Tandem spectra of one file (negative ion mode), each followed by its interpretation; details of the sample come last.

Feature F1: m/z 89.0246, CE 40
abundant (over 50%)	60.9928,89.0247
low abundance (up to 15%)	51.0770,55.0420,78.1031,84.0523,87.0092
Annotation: Precursor loses C2H4 to 60.9928. Formula: undetermined. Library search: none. The spectrum may be mixed. Elutes at 0.3 min.

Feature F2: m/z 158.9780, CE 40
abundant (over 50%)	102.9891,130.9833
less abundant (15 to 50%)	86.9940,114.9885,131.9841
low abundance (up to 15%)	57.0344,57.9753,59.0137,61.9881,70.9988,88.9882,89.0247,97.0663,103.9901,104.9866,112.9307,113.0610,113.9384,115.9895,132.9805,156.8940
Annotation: Precursor loses CO to 130.9833, CO2 to 114.9885. Formula: undetermined. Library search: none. Elutes at 0.3 min.

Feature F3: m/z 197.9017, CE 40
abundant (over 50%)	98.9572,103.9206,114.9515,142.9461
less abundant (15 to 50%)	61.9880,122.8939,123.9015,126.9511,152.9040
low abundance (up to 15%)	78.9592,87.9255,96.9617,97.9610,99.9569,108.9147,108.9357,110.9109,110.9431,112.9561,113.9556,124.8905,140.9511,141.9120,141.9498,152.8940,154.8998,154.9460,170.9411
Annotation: Reads as inorganic or metal-containing ion. Elutes at 0.3 min.

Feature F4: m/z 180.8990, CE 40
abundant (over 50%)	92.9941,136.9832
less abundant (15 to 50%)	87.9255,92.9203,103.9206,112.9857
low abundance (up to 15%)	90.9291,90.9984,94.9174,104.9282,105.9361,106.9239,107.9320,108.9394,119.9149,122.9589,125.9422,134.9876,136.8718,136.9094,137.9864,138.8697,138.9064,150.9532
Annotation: Reads as inorganic or metal-containing ion. The spectrum may be mixed. Elutes at 0.3 min.

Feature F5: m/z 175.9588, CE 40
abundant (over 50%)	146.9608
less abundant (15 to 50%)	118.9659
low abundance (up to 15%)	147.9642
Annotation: Reads as inorganic or metal-containing ion. Elutes at 0.3 min.

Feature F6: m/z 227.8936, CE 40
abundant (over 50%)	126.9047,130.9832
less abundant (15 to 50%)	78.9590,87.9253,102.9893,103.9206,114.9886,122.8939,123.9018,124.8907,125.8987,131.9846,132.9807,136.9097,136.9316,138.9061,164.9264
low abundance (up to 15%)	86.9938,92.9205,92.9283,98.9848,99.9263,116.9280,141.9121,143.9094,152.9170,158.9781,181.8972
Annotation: Reads as inorganic or metal-containing ion. Elutes at 0.3 min.

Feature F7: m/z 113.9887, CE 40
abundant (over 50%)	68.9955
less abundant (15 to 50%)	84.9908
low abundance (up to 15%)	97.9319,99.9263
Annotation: [M-H]- of C2HF3O2, probably Trifluoroacetic acid, O=C(O)C(F)(F)F. The selected precursor is its M+1 isotope peak. Elutes at 0.3 min.

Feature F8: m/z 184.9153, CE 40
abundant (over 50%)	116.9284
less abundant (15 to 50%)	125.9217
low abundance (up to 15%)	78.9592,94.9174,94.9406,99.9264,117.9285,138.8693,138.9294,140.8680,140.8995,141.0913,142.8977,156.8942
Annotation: Reads as inorganic or metal-containing ion. Elutes at 0.4 min.

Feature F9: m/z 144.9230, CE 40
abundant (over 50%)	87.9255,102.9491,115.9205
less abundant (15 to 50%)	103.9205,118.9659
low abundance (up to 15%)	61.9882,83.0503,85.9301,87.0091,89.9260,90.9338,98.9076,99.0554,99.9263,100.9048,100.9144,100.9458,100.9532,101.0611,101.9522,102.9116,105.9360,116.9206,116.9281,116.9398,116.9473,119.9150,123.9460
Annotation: Reads as inorganic or metal-containing ion. The spectrum may be mixed. Elutes at 0.4 min.

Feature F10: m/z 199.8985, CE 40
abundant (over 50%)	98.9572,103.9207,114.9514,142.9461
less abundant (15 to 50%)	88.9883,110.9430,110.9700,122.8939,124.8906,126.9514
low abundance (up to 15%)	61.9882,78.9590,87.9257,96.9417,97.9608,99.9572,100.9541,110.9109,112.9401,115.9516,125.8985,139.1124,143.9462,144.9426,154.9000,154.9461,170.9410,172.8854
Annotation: Reads as inorganic or metal-containing ion. Elutes at 0.4 min.

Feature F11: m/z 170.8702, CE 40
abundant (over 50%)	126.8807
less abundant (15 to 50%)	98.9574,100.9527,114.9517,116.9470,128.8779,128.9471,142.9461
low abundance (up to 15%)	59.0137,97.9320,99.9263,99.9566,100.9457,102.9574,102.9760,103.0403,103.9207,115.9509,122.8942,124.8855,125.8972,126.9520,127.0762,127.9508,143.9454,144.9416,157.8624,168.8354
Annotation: Reads as inorganic or metal-containing ion. The spectrum may be mixed. Elutes at 0.4 min.

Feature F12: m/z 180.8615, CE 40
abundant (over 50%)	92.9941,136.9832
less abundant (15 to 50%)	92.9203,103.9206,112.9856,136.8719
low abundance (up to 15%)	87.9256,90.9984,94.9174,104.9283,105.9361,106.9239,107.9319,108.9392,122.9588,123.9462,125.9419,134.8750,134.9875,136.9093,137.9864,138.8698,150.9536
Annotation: Reads as inorganic or metal-containing ion. The spectrum may be mixed. Elutes at 0.4 min.

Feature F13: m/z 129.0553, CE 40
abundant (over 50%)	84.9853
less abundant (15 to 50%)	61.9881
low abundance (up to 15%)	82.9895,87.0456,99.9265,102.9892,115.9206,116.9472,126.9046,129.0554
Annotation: Ion formula C6H9O3-; adduct and structure open. Much of the strong signal is not assigned to this ion. The spectrum may be mixed. Elutes at 0.4 min.

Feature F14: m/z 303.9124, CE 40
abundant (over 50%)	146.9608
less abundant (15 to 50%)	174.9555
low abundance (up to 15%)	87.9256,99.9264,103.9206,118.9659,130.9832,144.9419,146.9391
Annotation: Reads as inorganic or metal-containing ion. Elutes at 0.4 min.

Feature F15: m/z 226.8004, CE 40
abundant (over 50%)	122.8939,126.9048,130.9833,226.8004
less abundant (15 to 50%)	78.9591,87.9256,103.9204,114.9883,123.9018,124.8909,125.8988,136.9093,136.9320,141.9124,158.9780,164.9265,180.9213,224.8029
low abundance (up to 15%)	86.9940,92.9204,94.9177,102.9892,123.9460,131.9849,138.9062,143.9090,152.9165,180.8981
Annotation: Reads as inorganic or metal-containing ion. The spectrum may be mixed. Elutes at 0.4 min.

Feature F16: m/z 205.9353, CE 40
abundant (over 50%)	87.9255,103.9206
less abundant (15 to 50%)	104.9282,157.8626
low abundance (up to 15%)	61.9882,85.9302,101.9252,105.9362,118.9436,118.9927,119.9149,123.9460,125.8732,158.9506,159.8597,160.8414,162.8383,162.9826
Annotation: Reads as inorganic or metal-containing ion. The spectrum may be mixed. Elutes at 0.4 min.

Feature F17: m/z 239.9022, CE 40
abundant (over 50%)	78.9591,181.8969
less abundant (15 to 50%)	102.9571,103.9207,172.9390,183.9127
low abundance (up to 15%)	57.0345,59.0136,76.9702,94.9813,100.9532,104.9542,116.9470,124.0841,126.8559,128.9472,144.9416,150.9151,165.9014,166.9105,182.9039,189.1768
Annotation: Reads as inorganic or metal-containing ion. Elutes at 0.4 min.

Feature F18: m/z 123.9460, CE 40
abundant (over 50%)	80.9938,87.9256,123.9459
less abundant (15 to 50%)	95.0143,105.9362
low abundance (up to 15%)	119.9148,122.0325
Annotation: Precursor loses H2O to 105.9362, 2 H2O to 87.9256. Formula: undetermined. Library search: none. Elutes at 0.4 min.

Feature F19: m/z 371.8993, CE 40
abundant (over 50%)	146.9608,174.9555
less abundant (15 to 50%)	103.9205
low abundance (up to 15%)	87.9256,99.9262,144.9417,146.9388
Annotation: Reads as inorganic or metal-containing ion. Elutes at 0.4 min.

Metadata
Organism or sample type: Caenorhabditis elegans
Treatment: heat shock
Method: negative mode
Fraction: 4-4.5 min
Sample: fractionation: fraction 4-4.5 min
Study: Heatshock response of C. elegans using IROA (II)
